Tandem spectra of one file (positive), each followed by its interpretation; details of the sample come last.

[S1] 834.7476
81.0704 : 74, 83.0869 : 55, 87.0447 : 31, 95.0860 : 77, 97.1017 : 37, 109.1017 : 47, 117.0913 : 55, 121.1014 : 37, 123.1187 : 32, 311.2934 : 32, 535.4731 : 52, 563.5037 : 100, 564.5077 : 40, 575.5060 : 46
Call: Low-mass fragments fit 121.1014 C9H13+, 117.0913 C6H13O2+, 109.1017 C8H13+, 97.1017 C7H13+, 95.0860 C7H11+, 87.0447 C4H7O2+, 81.0704 C6H9+. Formula: undetermined. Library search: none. tR 7.4 min.

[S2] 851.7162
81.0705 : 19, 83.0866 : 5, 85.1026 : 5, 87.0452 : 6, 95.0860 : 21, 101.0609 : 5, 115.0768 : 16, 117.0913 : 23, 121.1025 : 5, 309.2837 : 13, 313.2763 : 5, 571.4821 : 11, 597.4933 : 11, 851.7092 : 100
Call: Tentative composition C55H95O6+. A better scan would help confirm this. tR 7.4 min.

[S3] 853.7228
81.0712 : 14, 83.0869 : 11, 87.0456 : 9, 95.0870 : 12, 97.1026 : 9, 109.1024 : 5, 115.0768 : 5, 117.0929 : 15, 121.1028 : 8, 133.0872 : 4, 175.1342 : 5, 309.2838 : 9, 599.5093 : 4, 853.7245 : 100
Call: Composition C53H98NaO6+; not identified further. A better scan would help confirm this. tR 7.5 min.

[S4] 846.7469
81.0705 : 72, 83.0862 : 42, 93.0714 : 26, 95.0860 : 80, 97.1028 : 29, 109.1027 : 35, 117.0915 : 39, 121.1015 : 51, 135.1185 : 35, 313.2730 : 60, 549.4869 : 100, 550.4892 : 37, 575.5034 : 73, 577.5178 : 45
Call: Tentative composition C53H98NO6+. tR 7.5 min.

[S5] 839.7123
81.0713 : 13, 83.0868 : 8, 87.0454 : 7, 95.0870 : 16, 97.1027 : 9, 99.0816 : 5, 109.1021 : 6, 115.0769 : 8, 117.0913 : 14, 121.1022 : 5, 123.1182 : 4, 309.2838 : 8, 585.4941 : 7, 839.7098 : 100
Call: Tentative composition C52H96NaO6+. Another ion of the same compound would help confirm this. tR 7.7 min.

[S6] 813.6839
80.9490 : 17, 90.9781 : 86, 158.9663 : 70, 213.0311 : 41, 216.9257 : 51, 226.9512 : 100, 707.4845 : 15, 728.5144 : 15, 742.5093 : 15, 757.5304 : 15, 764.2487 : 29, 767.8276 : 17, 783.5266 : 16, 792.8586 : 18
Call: Tentative composition C50H92NaO6+. The selected precursor is its M+2 isotope peak. tR 7.7 min.

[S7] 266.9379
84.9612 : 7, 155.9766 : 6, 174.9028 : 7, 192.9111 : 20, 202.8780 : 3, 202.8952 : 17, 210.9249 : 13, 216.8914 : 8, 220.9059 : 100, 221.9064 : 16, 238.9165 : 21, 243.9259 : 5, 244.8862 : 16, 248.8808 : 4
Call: Likely inorganic or metal-containing ion. Estimated probability 0.80. tR 7.9 min.

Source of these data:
Listed for the study as a whole: Homo sapiens, environmental samples
Mass spectrometer: Orbitrap (Q-Exactive)
Study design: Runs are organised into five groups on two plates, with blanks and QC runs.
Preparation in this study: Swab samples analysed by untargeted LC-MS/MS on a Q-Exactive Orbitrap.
Material: swab
Repository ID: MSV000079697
